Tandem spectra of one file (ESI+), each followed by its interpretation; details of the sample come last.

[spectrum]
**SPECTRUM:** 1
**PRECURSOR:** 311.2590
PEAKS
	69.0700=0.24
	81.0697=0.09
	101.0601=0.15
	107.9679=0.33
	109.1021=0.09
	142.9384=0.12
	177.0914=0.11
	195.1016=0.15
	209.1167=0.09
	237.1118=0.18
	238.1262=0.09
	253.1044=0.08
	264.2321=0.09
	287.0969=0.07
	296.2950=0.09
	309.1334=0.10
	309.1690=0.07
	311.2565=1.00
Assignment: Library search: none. No formula scored well. Fragments with one fitting formula: 109.1021 C8H13+, 81.0697 C6H9+, 69.0700 C5H9+. Retention time: 47.3 min.

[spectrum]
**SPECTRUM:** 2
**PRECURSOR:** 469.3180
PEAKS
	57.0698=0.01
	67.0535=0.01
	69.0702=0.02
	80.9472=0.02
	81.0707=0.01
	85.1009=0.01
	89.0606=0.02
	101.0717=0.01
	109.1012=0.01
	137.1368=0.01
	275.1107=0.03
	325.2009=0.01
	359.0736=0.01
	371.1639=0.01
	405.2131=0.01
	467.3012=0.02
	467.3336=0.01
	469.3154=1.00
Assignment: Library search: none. No formula scored well. Fragments with one fitting formula: 109.1012 C8H13+, 101.0717 C4H9N2O+, 89.0606 C4H9O2+, 85.1009 C6H13+, 81.0707 C6H9+, 69.0702 C5H9+, 57.0698 C4H9+. Commonly read as 89.0606 (polyethylene glycol unit), though other structures fit. Retention time: 47.4 min.

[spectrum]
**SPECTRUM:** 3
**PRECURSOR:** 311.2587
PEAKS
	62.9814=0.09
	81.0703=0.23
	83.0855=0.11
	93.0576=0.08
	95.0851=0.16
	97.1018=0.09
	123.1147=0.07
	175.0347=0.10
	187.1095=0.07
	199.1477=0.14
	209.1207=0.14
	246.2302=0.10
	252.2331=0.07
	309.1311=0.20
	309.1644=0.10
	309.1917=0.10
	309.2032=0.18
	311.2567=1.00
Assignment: Best ion formula, uncertain: C19H35O3+. Retention time: 47.4 min.

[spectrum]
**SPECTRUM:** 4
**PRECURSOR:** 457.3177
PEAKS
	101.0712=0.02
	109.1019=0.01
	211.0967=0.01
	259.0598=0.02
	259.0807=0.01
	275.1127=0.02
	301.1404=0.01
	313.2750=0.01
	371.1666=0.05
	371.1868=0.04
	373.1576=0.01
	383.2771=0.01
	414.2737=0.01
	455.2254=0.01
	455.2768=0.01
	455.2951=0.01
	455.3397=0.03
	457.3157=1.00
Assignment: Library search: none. No formula scored well. Fragments with one fitting formula: 109.1019 C8H13+, 101.0712 C4H9N2O+. Retention time: 47.4 min.

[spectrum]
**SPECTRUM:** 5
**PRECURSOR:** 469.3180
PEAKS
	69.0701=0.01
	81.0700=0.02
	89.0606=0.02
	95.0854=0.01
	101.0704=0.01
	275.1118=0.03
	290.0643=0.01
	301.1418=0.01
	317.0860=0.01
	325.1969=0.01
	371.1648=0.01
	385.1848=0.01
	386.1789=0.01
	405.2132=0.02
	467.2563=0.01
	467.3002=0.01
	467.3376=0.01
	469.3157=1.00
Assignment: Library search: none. No formula scored well. Fragments with one fitting formula: 101.0704 C4H9N2O+, 95.0854 C7H11+, 89.0606 C4H9O2+, 81.0700 C6H9+, 69.0701 C5H9+. Commonly read as 89.0606 (polyethylene glycol unit), though other structures fit. Retention time: 47.4 min.

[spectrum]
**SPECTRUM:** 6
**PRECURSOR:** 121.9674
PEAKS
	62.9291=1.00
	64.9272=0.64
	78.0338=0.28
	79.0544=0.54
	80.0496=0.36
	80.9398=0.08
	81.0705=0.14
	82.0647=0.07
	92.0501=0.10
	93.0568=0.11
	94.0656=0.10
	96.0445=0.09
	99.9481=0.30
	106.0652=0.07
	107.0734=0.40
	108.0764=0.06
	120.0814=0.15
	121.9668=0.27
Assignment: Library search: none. No formula scored well. Retention time: 47.4 min.

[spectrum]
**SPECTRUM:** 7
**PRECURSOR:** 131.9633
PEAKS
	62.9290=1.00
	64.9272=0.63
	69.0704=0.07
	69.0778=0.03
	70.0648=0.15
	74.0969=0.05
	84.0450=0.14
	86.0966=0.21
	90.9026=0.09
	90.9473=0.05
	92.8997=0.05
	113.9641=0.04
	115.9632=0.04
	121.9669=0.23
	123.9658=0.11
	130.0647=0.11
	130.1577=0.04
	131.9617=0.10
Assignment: Reads as inorganic or metal-containing ion. (p = 0.80). Retention time: 47.5 min.

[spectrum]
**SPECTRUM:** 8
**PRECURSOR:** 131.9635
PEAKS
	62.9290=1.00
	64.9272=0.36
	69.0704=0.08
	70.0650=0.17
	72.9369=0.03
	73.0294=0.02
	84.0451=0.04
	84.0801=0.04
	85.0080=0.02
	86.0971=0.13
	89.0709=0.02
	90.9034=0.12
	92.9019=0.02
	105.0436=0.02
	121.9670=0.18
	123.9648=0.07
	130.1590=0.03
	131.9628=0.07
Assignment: Reads as inorganic or metal-containing ion. (p = 0.80). Retention time: 47.5 min.

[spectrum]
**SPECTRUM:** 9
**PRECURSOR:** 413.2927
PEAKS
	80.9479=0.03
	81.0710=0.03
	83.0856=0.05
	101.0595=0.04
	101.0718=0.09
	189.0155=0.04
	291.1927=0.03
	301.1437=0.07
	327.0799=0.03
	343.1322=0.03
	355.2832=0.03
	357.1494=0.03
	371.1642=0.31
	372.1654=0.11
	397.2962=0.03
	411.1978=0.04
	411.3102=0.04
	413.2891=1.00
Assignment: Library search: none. No formula scored well. Fragments with one fitting formula: 101.0718 C4H9N2O+, 83.0856 C6H11+, 81.0710 C6H9+. Retention time: 47.5 min.

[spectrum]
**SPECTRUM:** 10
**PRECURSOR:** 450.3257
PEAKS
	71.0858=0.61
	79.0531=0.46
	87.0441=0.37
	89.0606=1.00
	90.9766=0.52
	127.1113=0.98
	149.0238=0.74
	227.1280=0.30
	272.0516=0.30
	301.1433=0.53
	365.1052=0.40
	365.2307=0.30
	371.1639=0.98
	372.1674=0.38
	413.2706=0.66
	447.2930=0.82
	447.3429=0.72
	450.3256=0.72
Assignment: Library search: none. No formula scored well. Fragments with one fitting formula: 89.0606 C4H9O2+, 87.0441 C4H7O2+, 71.0858 C5H11+. Commonly read as 89.0606 (polyethylene glycol unit), though other structures fit. Retention time: 47.6 min.

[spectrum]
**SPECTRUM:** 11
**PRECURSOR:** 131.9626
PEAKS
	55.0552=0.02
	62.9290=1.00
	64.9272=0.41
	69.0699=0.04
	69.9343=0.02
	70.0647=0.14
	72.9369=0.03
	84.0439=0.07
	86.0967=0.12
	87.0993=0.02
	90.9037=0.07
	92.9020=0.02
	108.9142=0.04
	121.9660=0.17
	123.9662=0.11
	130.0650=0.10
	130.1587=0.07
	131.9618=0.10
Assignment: Reads as inorganic or metal-containing ion. (p = 0.80). Retention time: 47.6 min.

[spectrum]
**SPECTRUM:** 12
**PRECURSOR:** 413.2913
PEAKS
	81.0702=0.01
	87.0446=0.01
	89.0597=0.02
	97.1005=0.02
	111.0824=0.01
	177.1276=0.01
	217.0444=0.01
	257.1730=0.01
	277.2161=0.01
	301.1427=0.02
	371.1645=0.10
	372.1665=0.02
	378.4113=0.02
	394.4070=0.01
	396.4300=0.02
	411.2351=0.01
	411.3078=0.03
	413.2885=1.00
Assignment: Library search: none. No formula scored well. Fragments with one fitting formula: 97.1005 C7H13+, 89.0597 C4H9O2+, 87.0446 C4H7O2+, 81.0702 C6H9+. Commonly read as 89.0597 (polyethylene glycol unit), though other structures fit. Retention time: 47.6 min.

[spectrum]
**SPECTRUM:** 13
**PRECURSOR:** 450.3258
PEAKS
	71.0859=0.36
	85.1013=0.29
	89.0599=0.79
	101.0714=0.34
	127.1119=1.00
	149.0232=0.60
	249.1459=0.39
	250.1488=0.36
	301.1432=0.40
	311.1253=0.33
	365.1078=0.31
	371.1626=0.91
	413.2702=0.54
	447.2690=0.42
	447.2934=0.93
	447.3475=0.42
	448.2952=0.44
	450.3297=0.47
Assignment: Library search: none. No formula scored well. Fragments with one fitting formula: 101.0714 C4H9N2O+, 89.0599 C4H9O2+, 85.1013 C6H13+, 71.0859 C5H11+. Commonly read as 89.0599 (polyethylene glycol unit), though other structures fit. Retention time: 47.6 min.

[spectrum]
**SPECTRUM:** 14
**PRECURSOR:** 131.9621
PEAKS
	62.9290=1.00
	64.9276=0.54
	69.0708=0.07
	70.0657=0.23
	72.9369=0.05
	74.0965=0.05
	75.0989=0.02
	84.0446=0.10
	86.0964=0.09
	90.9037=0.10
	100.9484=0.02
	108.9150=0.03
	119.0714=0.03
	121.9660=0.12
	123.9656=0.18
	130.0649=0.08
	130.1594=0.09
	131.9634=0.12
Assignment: Reads as inorganic or metal-containing ion. (p = 0.80). Retention time: 47.6 min.

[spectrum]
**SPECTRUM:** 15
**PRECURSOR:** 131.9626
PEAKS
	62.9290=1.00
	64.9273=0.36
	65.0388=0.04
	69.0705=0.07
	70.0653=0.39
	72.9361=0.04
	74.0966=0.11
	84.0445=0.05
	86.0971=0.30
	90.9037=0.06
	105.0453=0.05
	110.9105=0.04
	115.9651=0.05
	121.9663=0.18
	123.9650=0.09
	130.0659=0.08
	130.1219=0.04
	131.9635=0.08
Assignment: Reads as inorganic or metal-containing ion. (p = 0.80). Retention time: 47.7 min.

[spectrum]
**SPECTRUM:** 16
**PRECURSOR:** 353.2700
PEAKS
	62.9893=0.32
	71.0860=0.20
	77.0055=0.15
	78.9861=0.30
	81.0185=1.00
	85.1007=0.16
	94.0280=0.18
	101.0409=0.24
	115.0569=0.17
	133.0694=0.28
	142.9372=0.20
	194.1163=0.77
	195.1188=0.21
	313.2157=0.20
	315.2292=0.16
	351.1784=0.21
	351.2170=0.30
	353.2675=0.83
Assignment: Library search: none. No formula scored well. Fragments with one fitting formula: 85.1007 C6H13+, 71.0860 C5H11+. Retention time: 47.7 min.

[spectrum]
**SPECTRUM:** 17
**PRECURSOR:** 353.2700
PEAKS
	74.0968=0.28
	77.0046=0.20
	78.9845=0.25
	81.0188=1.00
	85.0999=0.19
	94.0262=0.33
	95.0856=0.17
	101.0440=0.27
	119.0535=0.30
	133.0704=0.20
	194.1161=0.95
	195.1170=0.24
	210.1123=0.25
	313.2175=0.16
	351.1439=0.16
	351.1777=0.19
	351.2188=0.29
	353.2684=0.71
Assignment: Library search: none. No formula scored well. Fragments with one fitting formula: 95.0856 C7H11+, 74.0968 C4H12N+. Retention time: 47.7 min.

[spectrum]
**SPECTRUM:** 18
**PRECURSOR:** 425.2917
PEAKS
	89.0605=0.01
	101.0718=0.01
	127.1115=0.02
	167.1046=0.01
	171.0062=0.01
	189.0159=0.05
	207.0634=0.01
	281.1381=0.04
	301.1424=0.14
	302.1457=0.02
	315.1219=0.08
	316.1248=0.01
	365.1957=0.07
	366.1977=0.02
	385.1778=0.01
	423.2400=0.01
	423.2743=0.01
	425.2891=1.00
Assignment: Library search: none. No formula scored well. Fragments with one fitting formula: 101.0718 C4H9N2O+, 89.0605 C4H9O2+. Retention time: 47.8 min.

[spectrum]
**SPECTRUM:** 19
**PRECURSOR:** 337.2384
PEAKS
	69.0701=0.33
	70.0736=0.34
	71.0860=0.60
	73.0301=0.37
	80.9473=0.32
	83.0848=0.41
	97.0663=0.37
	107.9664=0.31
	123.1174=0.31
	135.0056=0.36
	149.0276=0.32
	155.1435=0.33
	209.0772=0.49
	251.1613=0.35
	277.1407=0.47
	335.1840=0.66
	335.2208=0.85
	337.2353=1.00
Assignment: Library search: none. No formula scored well. Fragments with one fitting formula: 123.1174 C9H15+, 83.0848 C6H11+, 71.0860 C5H11+, 69.0701 C5H9+. Retention time: 47.8 min.

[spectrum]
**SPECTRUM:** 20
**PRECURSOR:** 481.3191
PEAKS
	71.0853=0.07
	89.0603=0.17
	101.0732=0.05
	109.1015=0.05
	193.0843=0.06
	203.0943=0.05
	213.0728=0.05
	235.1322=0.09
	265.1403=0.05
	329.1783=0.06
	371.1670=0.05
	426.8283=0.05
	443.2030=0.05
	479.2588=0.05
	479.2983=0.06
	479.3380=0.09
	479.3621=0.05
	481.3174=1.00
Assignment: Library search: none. No formula scored well. Fragments with one fitting formula: 109.1015 C8H13+, 89.0603 C4H9O2+, 71.0853 C5H11+. Commonly read as 89.0603 (polyethylene glycol unit), though other structures fit. Retention time: 47.8 min.

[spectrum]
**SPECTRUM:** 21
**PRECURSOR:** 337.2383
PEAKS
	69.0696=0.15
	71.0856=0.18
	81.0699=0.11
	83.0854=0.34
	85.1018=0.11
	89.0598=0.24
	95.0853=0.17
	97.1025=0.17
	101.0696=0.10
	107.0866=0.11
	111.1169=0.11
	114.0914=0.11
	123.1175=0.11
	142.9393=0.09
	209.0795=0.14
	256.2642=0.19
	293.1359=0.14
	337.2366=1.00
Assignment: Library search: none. No formula scored well. Fragments with one fitting formula: 123.1175 C9H15+, 111.1169 C8H15+, 107.0866 C8H11+, 95.0853 C7H11+, 89.0598 C4H9O2+, 85.1018 C6H13+, 83.0854 C6H11+, 81.0699 C6H9+, 71.0856 C5H11+, 69.0696 C5H9+. Commonly read as 89.0598 (polyethylene glycol unit), though other structures fit. Retention time: 47.8 min.

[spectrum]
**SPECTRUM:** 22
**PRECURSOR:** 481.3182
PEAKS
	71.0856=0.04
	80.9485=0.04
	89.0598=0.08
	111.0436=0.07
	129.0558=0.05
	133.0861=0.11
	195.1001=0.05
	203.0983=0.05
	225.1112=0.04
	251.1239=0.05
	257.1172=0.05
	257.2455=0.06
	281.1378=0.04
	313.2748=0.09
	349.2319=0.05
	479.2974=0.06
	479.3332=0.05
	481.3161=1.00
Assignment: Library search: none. No formula scored well. Fragments with one fitting formula: 129.0558 C6H9O3+, 89.0598 C4H9O2+, 71.0856 C5H11+. Commonly read as 89.0598 (polyethylene glycol unit), though other structures fit. Retention time: 47.8 min.

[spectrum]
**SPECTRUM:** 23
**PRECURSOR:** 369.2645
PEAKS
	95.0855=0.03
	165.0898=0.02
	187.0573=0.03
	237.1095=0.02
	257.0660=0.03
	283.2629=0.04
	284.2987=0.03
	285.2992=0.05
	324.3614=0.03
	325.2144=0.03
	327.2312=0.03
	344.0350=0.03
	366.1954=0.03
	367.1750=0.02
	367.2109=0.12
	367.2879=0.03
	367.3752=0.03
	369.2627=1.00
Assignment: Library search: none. No formula scored well. Fragments with one fitting formula: 95.0855 C7H11+. Retention time: 47.8 min.

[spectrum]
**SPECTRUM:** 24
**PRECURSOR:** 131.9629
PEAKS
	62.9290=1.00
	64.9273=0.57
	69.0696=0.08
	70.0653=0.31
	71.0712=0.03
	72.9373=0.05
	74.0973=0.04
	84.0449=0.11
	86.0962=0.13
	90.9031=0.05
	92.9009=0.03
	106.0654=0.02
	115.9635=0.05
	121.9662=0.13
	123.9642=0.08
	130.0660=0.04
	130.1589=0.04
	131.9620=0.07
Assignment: Reads as inorganic or metal-containing ion. (p = 0.80). Retention time: 47.8 min.

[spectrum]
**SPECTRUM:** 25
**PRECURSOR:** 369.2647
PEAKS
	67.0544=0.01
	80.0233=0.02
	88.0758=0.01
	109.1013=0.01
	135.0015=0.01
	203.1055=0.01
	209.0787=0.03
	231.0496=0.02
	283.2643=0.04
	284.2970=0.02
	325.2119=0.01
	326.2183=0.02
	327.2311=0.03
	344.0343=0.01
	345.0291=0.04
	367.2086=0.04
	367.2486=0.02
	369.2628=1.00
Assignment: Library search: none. No formula scored well. Losses from the precursor: C3H2O3 to 283.2643. Fragments with one fitting formula: 109.1013 C8H13+, 88.0758 C4H10NO+, 67.0544 C5H7+. Retention time: 47.9 min.

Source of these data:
MS platform: maXis
Run type: blank
Project: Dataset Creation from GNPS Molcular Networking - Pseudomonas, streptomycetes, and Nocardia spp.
